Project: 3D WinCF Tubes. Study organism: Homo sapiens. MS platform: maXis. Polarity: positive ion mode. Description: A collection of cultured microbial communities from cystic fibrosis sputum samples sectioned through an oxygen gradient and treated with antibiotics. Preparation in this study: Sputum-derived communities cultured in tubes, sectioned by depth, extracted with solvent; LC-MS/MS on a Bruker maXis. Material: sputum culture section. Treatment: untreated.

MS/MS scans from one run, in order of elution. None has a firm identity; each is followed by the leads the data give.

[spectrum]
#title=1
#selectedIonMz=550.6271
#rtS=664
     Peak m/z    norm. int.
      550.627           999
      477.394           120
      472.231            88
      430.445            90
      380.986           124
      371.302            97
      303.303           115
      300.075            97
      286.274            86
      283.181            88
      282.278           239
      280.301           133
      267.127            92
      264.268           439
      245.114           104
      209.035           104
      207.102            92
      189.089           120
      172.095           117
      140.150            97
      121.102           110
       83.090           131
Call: Ion formula probably C38H80N+.

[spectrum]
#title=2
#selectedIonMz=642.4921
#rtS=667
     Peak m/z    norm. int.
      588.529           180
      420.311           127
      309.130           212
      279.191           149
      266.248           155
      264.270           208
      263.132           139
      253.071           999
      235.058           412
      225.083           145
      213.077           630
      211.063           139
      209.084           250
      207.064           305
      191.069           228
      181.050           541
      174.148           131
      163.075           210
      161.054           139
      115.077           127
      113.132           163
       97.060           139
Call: Ion formula probably C36H68NO8+. This scan alone may not settle the call.
Fragment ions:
  m/z 309.130 C16H21O6+
  m/z 266.248 C17H32NO+
  m/z 253.071 C12H13O6+
  m/z 235.058 C12H11O5+
  m/z 213.077 C10H13O5+
  m/z 207.064 C11H11O4+
  m/z 191.069 C11H11O3+
  m/z 181.050 C9H9O4+
  m/z 174.148 C9H20NO2+
  m/z 163.075 C10H11O2+
  m/z 113.132 C8H17+

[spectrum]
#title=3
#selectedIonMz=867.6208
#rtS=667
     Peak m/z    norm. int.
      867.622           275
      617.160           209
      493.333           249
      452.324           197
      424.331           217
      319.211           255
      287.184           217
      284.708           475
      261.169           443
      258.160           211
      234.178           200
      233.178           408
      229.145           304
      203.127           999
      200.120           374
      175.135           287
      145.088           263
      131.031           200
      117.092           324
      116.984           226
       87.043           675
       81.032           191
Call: Small ions: 117.092 C6H13O2+, 87.043 C4H7O2+. Formula: undetermined. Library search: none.

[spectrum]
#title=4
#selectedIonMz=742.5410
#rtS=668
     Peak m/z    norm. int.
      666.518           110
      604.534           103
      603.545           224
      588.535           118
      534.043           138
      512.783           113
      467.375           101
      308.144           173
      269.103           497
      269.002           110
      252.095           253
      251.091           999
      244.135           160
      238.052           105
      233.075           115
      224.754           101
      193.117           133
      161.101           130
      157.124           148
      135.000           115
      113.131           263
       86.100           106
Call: Ion formula probably C41H77NO8P+.
Fragment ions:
  m/z 666.518 C39H73NO5P+ loss of C2H4O3
  m/z 588.535 C38H70NO3+
  m/z 467.375 C28H51O5+
  m/z 251.091 C13H15O5+
  m/z 113.131 C8H17+

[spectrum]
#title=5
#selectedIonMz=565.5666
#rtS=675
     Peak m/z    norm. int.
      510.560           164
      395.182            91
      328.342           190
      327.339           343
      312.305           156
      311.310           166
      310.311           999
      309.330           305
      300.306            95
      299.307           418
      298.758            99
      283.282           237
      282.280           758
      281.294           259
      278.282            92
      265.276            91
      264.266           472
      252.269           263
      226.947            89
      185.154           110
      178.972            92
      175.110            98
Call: Ion formula probably C36H73N2O2+.
Candidates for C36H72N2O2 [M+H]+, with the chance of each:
  N-[2-(hexadecanoylamino)ethyl]octadecanamide, CCCCCCCCCCCCCCCCCC(=O)NCCNC(=O)CCCCCCCCCCCCCCC: 0.38
  N-[4-(hexadecanoylamino)butyl]hexadecanamide, CCCCCCCCCCCCCCCC(=O)NCCCCNC(=O)CCCCCCCCCCCCCCC: 0.05
  something else: 0.57
Fragment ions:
  m/z 510.560 C34H72NO+ loss of C2HNO
  m/z 310.311 C20H40NO+
  m/z 299.307 C18H39N2O+
  m/z 282.280 C18H36NO+
  m/z 281.294 C18H37N2+
  m/z 278.282 C19H36N+
  m/z 264.266 C18H34N+
  m/z 252.269 C17H34N+
  m/z 185.154 C11H21O2+
  m/z 175.110 C12H15O+

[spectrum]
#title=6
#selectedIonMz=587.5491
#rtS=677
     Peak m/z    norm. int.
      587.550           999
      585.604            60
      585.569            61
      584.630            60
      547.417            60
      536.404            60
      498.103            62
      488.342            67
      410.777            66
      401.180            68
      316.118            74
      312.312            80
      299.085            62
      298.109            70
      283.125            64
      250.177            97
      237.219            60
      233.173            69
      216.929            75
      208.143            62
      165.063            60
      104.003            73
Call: The ion is C36H72N2NaO2+. Another ion of the same compound would help confirm this.

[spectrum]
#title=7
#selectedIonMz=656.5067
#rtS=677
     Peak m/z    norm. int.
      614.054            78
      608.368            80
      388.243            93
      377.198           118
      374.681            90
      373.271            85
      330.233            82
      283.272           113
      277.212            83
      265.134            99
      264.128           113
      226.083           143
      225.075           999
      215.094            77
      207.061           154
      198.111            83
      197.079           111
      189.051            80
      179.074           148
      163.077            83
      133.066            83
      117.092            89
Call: Ion formula probably C37H70NO8+. This scan alone may not settle the call.
Fragment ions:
  m/z 225.075 C11H13O5+
  m/z 198.111 C10H16NO3+
  m/z 197.079 C10H13O4+

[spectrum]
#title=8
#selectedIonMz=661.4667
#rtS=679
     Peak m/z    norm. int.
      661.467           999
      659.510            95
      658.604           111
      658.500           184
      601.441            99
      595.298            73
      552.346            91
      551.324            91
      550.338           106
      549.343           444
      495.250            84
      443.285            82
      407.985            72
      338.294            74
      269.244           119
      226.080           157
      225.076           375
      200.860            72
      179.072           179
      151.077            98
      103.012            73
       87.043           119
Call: Ion formula probably C37H66NaO8+. Another ion of the same compound would help confirm this.

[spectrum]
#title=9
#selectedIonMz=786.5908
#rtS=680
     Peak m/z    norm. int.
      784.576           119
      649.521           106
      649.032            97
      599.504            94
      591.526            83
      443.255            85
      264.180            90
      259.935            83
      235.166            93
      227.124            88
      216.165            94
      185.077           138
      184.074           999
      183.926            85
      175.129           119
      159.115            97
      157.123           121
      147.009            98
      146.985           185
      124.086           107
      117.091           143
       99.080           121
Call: Small ions: 157.123 C9H17O2+. Formula: undetermined. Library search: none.

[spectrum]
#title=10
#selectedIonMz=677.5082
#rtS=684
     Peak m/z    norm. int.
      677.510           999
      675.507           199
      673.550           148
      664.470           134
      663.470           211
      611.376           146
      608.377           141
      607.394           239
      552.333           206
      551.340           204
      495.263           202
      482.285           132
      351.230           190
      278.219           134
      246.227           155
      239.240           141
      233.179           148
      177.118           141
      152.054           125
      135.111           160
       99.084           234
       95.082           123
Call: Ion formula probably C37H70N2NaO7+. Another ion of the same compound would help confirm this.

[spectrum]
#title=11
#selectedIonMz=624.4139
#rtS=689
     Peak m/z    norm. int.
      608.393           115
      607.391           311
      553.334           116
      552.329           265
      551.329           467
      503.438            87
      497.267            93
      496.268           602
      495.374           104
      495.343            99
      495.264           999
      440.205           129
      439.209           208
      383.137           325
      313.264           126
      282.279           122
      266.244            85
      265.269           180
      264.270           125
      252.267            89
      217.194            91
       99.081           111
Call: Precursor loses C5H7NO3 to 495.374. Small ions: 99.081 C6H11O+. Formula: undetermined. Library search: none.

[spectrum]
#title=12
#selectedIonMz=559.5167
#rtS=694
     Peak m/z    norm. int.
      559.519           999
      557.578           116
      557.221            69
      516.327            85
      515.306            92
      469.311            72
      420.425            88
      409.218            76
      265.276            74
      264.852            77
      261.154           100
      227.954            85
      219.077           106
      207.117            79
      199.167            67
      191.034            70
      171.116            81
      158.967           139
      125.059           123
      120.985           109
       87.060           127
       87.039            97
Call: Ion formula probably C34H68N2NaO2+. Another ion of the same compound would help confirm this.

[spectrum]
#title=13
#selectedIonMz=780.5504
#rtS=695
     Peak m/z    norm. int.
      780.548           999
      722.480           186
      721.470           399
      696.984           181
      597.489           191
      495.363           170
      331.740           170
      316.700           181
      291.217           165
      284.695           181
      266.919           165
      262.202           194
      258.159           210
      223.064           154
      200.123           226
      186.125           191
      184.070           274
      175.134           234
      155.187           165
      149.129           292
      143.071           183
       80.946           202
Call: Ion formula probably C42H80NNaO8P+.
Fragment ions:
  m/z 780.548 C42H80NNaO8P+ precursor
  m/z 721.470 C39H71NaO8P+ loss of C3H9N
  m/z 597.489 C39H65O4+
  m/z 291.217 C15H31O5+
  m/z 262.202 C13H28NO4+
  m/z 200.123 C8H19NNaO3+
  m/z 186.125 C11H17NNa+

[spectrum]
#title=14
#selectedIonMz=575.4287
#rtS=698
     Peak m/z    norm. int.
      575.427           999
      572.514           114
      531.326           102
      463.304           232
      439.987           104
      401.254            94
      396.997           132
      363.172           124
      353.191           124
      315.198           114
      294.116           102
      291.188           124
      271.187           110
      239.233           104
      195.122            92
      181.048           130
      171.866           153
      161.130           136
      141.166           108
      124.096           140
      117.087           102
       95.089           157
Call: Ion formula probably C33H60NaO6+. This scan alone may not settle the call.

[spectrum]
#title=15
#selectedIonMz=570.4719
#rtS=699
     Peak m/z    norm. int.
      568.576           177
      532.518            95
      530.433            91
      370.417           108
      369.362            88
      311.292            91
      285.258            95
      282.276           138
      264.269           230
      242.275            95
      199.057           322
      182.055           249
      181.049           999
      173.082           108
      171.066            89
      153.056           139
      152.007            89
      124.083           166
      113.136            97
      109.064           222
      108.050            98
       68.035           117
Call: Ion formula probably C33H64NO6+.
Fragment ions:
  m/z 311.292 C20H39O2+
  m/z 285.258 C21H33+
  m/z 264.269 C18H34N+
  m/z 181.049 C9H9O4+
  m/z 109.064 C7H9O+
